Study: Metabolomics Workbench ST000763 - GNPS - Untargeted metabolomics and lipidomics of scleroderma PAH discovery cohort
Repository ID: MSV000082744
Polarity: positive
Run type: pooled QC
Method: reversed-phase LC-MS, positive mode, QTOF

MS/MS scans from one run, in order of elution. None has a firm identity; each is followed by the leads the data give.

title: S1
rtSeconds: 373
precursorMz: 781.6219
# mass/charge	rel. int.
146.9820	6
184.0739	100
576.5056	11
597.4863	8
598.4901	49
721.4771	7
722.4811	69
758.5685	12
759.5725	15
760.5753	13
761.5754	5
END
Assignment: Lipid SM 40:4;O2 (C45H85N2O6P, [M+H]+); chains and positions are not fixed.

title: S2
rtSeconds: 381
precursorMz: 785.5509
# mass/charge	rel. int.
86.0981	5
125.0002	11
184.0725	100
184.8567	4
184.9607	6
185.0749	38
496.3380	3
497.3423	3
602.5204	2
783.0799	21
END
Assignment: Best ion formula, uncertain: C42H78N2O9P+.
Fragment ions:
  125.0002 C2H6O4P+
  184.0725 C5H15NO4P+

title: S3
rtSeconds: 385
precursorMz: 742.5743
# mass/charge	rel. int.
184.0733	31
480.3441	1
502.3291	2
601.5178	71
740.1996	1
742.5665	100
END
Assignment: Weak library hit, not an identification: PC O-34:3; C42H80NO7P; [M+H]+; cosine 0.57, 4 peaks. Ranked ion formulas (unconfirmed): C42H81NO7P+ (score 0.57, explains 94%). The first would be C42H80NO7P as [M+H]+. Under C42H81NO7P+: main product ions: 601.5178 C39H69O4+, 184.0733 C5H15NO4P+.

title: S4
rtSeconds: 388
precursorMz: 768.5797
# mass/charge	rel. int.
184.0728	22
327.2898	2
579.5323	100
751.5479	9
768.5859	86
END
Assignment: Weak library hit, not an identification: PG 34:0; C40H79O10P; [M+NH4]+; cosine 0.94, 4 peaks. No formula scored well.

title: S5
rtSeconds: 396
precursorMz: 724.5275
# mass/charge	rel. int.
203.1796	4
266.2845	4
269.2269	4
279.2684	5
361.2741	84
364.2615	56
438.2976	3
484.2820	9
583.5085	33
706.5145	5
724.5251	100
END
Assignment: Tentatively the lipid PE O-36:5 (C41H74NO7P, [M+H]+).
Fragment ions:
  203.1796 C15H23+
  266.2845 C18H36N+
  269.2269 C20H29+
  279.2684 C19H35O+
  361.2741 C23H37O3+
  364.2615 C18H39NO4P+
  484.2820 C25H43NO6P+
  583.5085 C39H67O3+
  706.5145 C41H73NO6P+ loss of H2O
  724.5251 C41H75NO7P+ (precursor)

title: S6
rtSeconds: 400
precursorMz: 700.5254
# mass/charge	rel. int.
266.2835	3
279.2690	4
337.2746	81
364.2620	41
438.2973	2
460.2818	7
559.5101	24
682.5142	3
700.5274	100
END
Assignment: Tentatively the lipid PE O-34:3 (C39H74NO7P, [M+H]+).
Fragment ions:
  279.2690 C19H35O+
  337.2746 C21H37O3+
  460.2818 C23H43NO6P+
  559.5101 C37H67O3+
  700.5274 C39H75NO7P+ (precursor)

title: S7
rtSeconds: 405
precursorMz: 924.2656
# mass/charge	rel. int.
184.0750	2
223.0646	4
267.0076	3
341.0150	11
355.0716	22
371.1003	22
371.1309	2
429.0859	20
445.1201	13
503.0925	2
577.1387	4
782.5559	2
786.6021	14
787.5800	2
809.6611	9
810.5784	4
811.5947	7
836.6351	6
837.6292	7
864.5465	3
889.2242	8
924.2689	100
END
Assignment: Reads as siloxane background ion. A better scan would help confirm this.

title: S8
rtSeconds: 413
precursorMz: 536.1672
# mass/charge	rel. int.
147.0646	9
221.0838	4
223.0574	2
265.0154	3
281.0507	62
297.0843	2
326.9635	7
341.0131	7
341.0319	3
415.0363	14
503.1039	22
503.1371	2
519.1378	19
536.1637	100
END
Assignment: Reads as siloxane background ion.
